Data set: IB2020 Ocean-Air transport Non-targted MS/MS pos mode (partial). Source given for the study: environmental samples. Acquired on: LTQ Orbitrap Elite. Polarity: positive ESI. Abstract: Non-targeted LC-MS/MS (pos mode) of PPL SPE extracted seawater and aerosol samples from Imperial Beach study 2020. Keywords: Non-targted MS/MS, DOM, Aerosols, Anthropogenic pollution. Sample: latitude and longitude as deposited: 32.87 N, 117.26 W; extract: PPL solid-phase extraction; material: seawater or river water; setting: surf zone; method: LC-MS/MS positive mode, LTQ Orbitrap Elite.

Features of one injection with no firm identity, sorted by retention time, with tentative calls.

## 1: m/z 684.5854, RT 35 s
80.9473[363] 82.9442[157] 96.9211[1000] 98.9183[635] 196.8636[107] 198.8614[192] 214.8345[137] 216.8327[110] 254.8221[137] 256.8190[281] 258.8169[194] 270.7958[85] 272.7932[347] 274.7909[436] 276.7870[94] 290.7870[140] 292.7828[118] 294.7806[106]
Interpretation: Reads as inorganic or metal-containing ion.

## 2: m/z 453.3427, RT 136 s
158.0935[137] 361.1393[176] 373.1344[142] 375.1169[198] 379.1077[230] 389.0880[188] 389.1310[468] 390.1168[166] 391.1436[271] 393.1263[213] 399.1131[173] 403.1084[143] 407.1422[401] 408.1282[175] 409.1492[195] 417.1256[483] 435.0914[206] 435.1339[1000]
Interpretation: Ion formula probably C24H45N4O4+. This scan alone may not settle the call.

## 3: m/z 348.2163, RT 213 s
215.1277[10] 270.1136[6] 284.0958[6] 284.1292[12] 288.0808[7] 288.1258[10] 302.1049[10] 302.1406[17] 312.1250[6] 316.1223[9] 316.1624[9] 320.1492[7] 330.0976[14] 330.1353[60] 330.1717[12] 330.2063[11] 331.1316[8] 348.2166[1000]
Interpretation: Ion formula probably C20H30NO4+.

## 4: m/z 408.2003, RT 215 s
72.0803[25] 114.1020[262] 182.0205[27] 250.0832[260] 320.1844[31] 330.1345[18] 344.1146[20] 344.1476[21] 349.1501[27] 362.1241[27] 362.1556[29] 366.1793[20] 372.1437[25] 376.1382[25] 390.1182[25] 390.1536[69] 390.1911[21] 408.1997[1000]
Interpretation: By mass alone: 114.1020 C5H12N3+, 72.0803 C4H10N+.

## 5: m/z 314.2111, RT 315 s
200.1421[10](C14H18N+) 202.1067[10] 215.1661[193](C15H21N+•) 247.1557[10] 282.0135[24] 296.0948[8] 296.1323[14] 314.2103[1000](C20H28NO2+ (precursor))
Interpretation: Ion formula probably C20H28NO2+.

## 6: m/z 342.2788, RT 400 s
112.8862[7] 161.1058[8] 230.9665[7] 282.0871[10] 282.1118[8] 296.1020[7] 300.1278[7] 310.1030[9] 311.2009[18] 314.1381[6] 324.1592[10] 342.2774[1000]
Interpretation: Ion formula probably C23H36NO+. This ion alone may not settle the call.

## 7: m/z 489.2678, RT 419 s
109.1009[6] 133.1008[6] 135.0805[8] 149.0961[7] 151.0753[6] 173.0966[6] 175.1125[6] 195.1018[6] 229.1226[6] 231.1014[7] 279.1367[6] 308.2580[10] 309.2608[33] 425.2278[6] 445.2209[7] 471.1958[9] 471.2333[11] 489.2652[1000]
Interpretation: Ion formula probably C22H42NaO10+. This ion alone may not settle the call.

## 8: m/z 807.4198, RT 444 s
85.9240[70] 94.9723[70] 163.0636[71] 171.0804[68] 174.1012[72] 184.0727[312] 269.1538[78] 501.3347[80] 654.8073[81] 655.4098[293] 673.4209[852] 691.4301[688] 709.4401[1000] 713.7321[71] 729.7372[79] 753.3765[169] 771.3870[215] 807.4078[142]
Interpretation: Mass differences fit H3PO4 to 709.4401. By mass alone: 174.1012 C10H12N3+.
